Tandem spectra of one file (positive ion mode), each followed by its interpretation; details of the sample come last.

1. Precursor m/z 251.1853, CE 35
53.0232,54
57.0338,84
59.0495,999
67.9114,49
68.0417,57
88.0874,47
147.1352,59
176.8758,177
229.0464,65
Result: [M+H]+ of C12H26O5; best candidate, uncertain: Tetrapropylene glycol, CC(O)COC(C)COC(C)COC(C)CO. This scan alone may not settle the call. Observed at 16.3 min.
Fragment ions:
59.0495 C3H7O+
57.0338 C3H5O+
Structure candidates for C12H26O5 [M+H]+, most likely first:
0.59 Tetrapropylene glycol, CC(O)COC(C)COC(C)COC(C)CO
0.03 CC(O)COC(C)COCC(C)OCC(C)O
0.38 not listed

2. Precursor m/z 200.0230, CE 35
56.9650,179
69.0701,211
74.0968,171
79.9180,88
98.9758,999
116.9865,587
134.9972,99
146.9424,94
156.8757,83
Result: Likely inorganic or metal-containing ion. Observed at 16.3 min.

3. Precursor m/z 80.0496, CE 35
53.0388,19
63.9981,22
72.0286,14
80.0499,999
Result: Tentative composition C5H6N+. May be an in-source fragment. Observed at 16.3 min.

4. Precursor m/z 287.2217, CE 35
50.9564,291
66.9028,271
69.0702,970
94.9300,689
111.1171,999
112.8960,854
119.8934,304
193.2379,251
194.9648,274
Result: [M+H]+ of C16H30O4, probably 2,2,4-Trimethyl-1,3-pentadienol diisobutyrate, CC(C)C(=O)OCC(C)(C)C(OC(=O)C(C)C)C(C)C. Much of the strong signal is not assigned to this ion. Observed at 16.3 min.

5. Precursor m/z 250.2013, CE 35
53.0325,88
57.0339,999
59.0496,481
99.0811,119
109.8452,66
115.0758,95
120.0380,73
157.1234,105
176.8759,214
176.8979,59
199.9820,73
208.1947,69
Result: Tentative composition C12H28NO4+. Observed at 16.3 min.
Fragment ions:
157.1234 C9H17O2+ (loss of C3H11NO2)
115.0758 C6H11O2+
99.0811 C6H11O+
59.0496 C3H7O+
57.0339 C3H5O+
Structure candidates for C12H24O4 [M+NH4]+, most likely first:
0.31 C=CCOCC(C)OCC(C)OCC(C)O
0.05 2-[2-(2-prop-2-enoxypropoxy)propoxy]propan-1-ol, C=CCOC(C)COC(C)COC(C)CO
0.64 not listed

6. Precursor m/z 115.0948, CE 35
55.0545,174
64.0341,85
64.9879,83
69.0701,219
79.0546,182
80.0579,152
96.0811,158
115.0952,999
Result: [M+H]+ of C6H11NO; best candidate, uncertain: Caprolactam, OC1=NCCCCC1. What was isolated is the M+1 isotope of that ion. The spectrum may be mixed. Observed at 16.2 min.

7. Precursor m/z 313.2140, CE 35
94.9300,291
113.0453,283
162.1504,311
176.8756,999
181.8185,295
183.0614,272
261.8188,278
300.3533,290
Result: Ion formula C16H34KO3+; adduct and structure open. Another ion of the same compound would help confirm this. Much of the strong signal is not assigned to this ion. Observed at 16.3 min.

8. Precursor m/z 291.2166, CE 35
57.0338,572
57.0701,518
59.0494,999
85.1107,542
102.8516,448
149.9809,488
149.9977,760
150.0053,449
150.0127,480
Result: Ion formula C15H31O5+; adduct and structure open. This scan alone may not settle the call. Much of the strong signal is not assigned to this ion. Observed at 16.3 min.

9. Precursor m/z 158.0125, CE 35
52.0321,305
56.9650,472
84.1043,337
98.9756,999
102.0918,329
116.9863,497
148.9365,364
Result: Likely inorganic or metal-containing ion. Observed at 16.2 min.

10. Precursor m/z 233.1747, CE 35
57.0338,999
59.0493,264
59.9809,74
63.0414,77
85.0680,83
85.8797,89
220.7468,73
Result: Tentative composition C12H25O4+. Observed at 16.3 min.
Fragment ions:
59.0493 C3H7O+
57.0338 C3H5O+
Structure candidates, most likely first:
0.10 Tetrapropylene glycol, CC(O)COC(C)COC(C)COC(C)CO as [M+H-H2O]+
0.05 2-(3,3-diethoxypropoxy)oxane, CCOC(CCOC1CCCCO1)OCC as [M+H]+
0.03 3-[3-(3-prop-2-enoxypropoxy)propoxy]propan-1-ol, C=CCOCCCOCCCOCCCO as [M+H]+
0.82 not listed

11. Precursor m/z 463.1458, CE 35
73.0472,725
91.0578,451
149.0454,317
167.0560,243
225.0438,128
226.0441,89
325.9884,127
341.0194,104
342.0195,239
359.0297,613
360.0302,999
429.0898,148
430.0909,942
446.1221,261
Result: Likely siloxane background ion. Observed at 16.3 min.

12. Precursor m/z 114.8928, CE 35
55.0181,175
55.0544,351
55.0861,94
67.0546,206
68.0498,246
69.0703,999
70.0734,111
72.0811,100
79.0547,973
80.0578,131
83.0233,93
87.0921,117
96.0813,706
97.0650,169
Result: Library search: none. No confident formula. The spectrum may be mixed. Observed at 16.3 min.

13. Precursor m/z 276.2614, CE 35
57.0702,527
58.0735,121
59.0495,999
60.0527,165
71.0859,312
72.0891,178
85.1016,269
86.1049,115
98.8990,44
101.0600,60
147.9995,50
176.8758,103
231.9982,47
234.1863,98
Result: Ion C16H35O3+, likely [M+H]+ of C16H34O3; structure open. What was isolated is the M+1 isotope of that ion. Observed at 16.3 min.

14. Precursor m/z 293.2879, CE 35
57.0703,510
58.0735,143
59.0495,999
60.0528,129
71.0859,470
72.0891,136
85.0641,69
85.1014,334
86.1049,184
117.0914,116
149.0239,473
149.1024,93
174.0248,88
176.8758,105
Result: Ion C16H38NO3+, likely [M+NH4]+ of C16H34O3; structure open. What was isolated is the M+1 isotope of that ion. Observed at 16.3 min.

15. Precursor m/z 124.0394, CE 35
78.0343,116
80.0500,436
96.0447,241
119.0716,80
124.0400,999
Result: [M+H]+ of C6H5NO2; best candidate, uncertain: nicotinic acid, O=C(O)c1cccnc1. Likely class: Pyridines and derivatives. Observed at 16.2 min.
Fragment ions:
124.0400 C6H6NO2+ (precursor)
96.0447 C5H6NO+ (loss of CO)
80.0500 C5H6N+ (loss of CO2)
78.0343 C5H4N+ (loss of CH2O2)
Structure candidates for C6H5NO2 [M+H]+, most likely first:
0.51 nicotinic acid, O=C(O)c1cccnc1
0.14 Isonicotinic acid, O=C(O)c1ccncc1
0.35 not listed

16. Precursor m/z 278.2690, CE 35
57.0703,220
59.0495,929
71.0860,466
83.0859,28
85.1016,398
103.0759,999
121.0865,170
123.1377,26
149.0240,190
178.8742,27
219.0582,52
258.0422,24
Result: [M+NH4]+ of C15H32O3; a weak lead is 1-[2-(2-methoxyethoxy)ethoxy]decane, CCCCCCCCCCOCCOCCOC or something close to it. Likely class: Organooxygen compounds. Observed at 16.3 min.
Fragment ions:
121.0865 C5H13O3+
103.0759 C5H11O2+
85.1016 C6H13+
71.0860 C5H11+
59.0495 C3H7O+
57.0703 C4H9+
Structure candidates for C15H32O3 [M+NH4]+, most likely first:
0.52 1-[2-(2-methoxyethoxy)ethoxy]decane, CCCCCCCCCCOCCOCCOC
0.04 2-(1-decoxypropan-2-yloxy)ethanol, CCCCCCCCCCOCC(C)OCCO
0.44 not listed

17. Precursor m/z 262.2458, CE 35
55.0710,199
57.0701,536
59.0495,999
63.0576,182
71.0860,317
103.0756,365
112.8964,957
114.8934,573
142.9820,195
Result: Ion C15H33O3+, likely [M+H]+ of C15H32O3; structure open. Likely class: Organooxygen compounds. What was isolated is the M+1 isotope of that ion. Observed at 16.3 min.

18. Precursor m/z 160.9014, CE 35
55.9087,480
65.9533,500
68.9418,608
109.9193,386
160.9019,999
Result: Likely inorganic or metal-containing ion. Observed at 16.3 min.

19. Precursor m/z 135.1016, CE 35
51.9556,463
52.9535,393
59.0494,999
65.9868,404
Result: Ion C6H15O3+, likely [M+H]+ of C6H14O3; structure open. Much of the strong signal is not assigned to this ion. Observed at 16.3 min.

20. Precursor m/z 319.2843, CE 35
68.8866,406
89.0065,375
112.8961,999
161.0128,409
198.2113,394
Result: Tentative composition C18H39O4+. Another ion of the same compound would help confirm this. Much of the strong signal is not assigned to this ion. Observed at 16.3 min.

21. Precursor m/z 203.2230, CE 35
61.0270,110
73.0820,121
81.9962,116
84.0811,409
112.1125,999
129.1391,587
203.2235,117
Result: Ion formula C10H27N4+; adduct and structure open. This scan alone may not settle the call. Much of the strong signal is not assigned to this ion. Observed at 16.3 min.

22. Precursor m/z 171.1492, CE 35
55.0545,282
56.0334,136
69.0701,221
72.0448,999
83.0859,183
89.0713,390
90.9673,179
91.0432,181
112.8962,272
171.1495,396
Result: [M+H]+ of C9H18N2O; best candidate, uncertain: 3-Cyclohexyl-1,1-dimethylurea, CN(C)C(=O)NC1CCCCC1. Observed at 16.3 min.
Fragment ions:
171.1495 C9H19N2O+ (precursor)
89.0713 C3H9N2O+ (loss of C6H10)
83.0859 C6H11+ (loss of C3H8N2O)
72.0448 C3H6NO+ (loss of C6H13N)
69.0701 C5H9+
55.0545 C4H7+
Structure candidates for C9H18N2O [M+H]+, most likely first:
0.58 3-Cyclohexyl-1,1-dimethylurea, CN(C)C(=O)NC1CCCCC1
0.05 N,N,4,4,6-pentamethyl-5,6-dihydro-1,3-oxazin-2-amine, CC1CC(C)(C)N=C(N(C)C)O1
0.37 not listed

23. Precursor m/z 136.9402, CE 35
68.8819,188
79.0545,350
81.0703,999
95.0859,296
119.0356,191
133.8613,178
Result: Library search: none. No confident formula. The spectrum may be mixed. Observed at 16.2 min.

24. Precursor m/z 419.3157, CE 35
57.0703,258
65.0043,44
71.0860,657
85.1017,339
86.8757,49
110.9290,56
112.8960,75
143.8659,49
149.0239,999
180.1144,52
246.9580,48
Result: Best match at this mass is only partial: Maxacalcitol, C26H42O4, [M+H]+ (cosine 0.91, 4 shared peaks). Formula candidates: C26H43O4+ (64% of fragment height). The first would be C26H42O4 as [M+H]+. If C26H43O4+: assigned ions: 149.0239 C8H5O3+, 85.1017 C6H13+, 71.0860 C5H11+, 57.0703 C4H9+. Observed at 16.3 min.

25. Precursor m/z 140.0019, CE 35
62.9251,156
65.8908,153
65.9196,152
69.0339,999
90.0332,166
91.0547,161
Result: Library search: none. No confident formula. Observed at 16.3 min.

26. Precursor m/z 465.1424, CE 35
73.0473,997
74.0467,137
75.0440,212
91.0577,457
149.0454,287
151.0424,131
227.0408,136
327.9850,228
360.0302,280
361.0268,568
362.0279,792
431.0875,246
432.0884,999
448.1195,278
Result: Likely metal adduct ion. Observed at 16.2 min.

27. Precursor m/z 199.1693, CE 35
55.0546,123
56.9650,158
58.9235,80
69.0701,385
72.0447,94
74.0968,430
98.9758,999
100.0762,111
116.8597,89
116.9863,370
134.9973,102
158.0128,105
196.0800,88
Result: Tentative composition C12H23O2+. Much of the strong signal is not assigned to this ion. Observed at 16.3 min.

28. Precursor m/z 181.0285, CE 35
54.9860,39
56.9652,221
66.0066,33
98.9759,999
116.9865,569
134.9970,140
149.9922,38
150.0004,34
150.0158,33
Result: Likely inorganic or metal-containing ion. Observed at 16.3 min.

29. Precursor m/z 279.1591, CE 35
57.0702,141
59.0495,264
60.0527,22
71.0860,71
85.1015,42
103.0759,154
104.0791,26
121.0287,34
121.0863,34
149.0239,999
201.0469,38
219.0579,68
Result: Ion C16H23O4+, likely [M+H]+ of C16H22O4; structure open. Likely class: Benzene and substituted derivatives. Observed at 16.3 min.
Fragment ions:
149.0239 C8H5O3+
103.0759 C5H11O2+
85.1015 C6H13+
71.0860 C5H11+
59.0495 C3H7O+
57.0702 C4H9+
Structure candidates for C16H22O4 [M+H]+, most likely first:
0.16 Octyl hydrogen phthalate, CCCCCCCCOC(=O)c1ccccc1C(=O)O
0.07 Dibutyl phthalate, CCCCOC(=O)c1ccccc1C(=O)OCCCC
0.06 Diisobutyl phthalate, CC(C)COC(=O)c1ccccc1C(=O)OCC(C)C
0.71 not listed

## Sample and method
Organism: Vibrio cholerae
Acquired on: Thermo Fusion Orbitrap
Strain: N16961 background
Material: bacterial cells
Method: hilic pos
This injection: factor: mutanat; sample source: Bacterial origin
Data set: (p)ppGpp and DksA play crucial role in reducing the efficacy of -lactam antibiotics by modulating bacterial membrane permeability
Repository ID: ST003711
